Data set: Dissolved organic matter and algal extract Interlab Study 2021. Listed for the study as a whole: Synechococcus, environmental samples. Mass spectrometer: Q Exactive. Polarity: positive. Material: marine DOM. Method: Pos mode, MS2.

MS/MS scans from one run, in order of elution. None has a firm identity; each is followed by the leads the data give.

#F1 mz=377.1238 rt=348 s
High [20 to 50%]: m/z 95.0496 [C6H7O+], 211.1109, 215.1064 [C14H15O2+], 229.1219 [C15H17O2+], 239.1068 [C16H15O2+], 243.1379 [C16H19O2+], 271.1323 [C17H19O3+], 285.1121 [C17H17O4+ loss of C2H4O4], 285.1482, 299.1288 [C18H19O4+ loss of CH2O4], 313.1433, 317.1422, 331.1542, 345.1396, 360.1446, 377.1237 [C19H21O8+ precursor]
Top [over 50%]: m/z 219.1134, 359.1507
ID: Ion formula probably C19H21O8+. Possibly formed in the source. (p = 0.85)

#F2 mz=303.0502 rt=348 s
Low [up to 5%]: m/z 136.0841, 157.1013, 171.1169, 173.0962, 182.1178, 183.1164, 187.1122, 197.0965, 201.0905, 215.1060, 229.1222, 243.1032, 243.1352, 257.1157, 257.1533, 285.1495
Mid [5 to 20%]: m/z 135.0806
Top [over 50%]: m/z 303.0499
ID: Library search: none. No confident formula.

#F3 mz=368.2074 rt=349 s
Mid [5 to 20%]: m/z 119.0860 [C9H11+], 133.1016, 173.0961 [C12H13O+], 187.1107, 189.0910 [C12H13O2+], 203.1072 [C13H15O2+], 215.1067, 217.1221 [C14H17O2+], 245.1164, 273.1113, 291.1214, 336.1111, 336.1440, 350.1621
High [20 to 50%]: m/z 95.0862 [C7H11+], 102.0555 [C4H8NO2+]
Top [over 50%]: m/z 308.1854 [C17H26NO4+ loss of C2H4O2], 368.2086 [C19H30NO6+ precursor]
ID: Ion formula probably C19H30NO6+. (p = 0.72)

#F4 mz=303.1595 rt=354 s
High [20 to 50%]: m/z 135.0807 [C9H11O+], 157.1014 [C12H13+], 169.1013 [C13H13+], 171.1171 [C13H15+], 173.0965 [C12H13O+], 187.1120 [C13H15O+], 197.0967 [C14H13O+], 204.1752, 215.1065 [C14H15O2+ loss of C4H8O2], 229.1216, 243.1004, 243.1377 [C16H19O2+ loss of C2H4O2], 247.0965 [C14H15O4+ loss of C4H8], 257.1150, 257.1531 [C17H21O2+ loss of CH2O2], 285.1494 [C18H21O3+ loss of H2O]
Top [over 50%]: m/z 182.1181, 303.1621 [C18H23O4+ precursor]
ID: Ion formula C18H23O4+; adduct and structure open. (p = 0.99)

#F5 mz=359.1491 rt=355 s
High [20 to 50%]: m/z 81.0707 [C6H9+], 93.0705 [C7H9+], 95.0862 [C7H11+], 107.0860 [C8H11+], 119.0860 [C9H11+], 122.0969, 133.1013, 135.0805 [C9H11O+], 149.0961 [C10H13O+], 161.0962 [C11H13O+], 164.1071, 297.2328, 313.1440 [C19H21O4+ loss of CH2O2], 324.3266
Top [over 50%]: m/z 90.0556, 205.1342, 245.1774, 359.1536 [C20H23O6+ precursor]
ID: Ion C20H23O6+, likely [M+H]+ of C20H22O6; structure open. (p = 0.76)

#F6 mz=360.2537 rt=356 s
Low [up to 5%]: m/z 69.0708 [C5H9+], 99.0446 [C5H7O2+], 109.1019 [C8H13+], 133.1014, 149.0961 [C10H13O+], 161.0958 [C11H13O+], 241.1234, 283.1332, 315.1559
Mid [5 to 20%]: m/z 81.0706 [C6H9+], 95.0862 [C7H11+], 107.0860 [C8H11+], 135.0806 [C9H11O+], 205.1341, 245.1775 [C16H23NO+•], 324.3264, 342.3363
Top [over 50%]: m/z 360.2542 [C22H34NO3+ precursor]
ID: Ion formula probably C22H34NO3+. (p = 0.88)

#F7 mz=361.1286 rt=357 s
High [20 to 50%]: m/z 81.0708 [C6H9+], 93.0705 [C7H9+], 95.0863 [C7H11+], 107.0861 [C8H11+], 109.1017 [C8H13+], 227.1069 [C15H15O2+], 255.1016 [C16H15O3+], 255.1377 [C17H19O2+], 283.1341 [C18H19O3+ loss of CH2O4], 297.1497, 301.1455, 315.1608, 324.3259, 325.3283, 343.1561, 361.1326 [C19H21O7+ precursor]
Top [over 50%]: m/z 245.1776, 298.2015
ID: Ion formula probably C19H21O7+. This scan alone may not settle the call. (p = 0.75)

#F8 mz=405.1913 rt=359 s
Top [over 50%]: m/z 81.0707 [C6H9+], 83.0500 [C5H7O+], 97.0654 [C6H9O+], 105.0704 [C8H9+], 119.0862 [C9H11+], 173.1330 [C13H17+], 241.1233 [C16H17O2+], 257.1174 [C16H17O3+], 299.1281 [C18H19O4+], 313.1445 [C19H21O4+ loss of C3H8O3], 327.1227 [C19H19O5+ loss of C3H10O2], 341.1396 [C20H21O5+ loss of C2H8O2], 345.1361 [C19H21O6+ loss of C3H8O], 359.1508 [C20H23O6+ loss of C2H6O], 373.1296, 374.1641, 387.1406, 387.1841
ID: Ion C22H29O7+, likely [M+H]+ of C22H28O7; structure open. (p = 0.97)
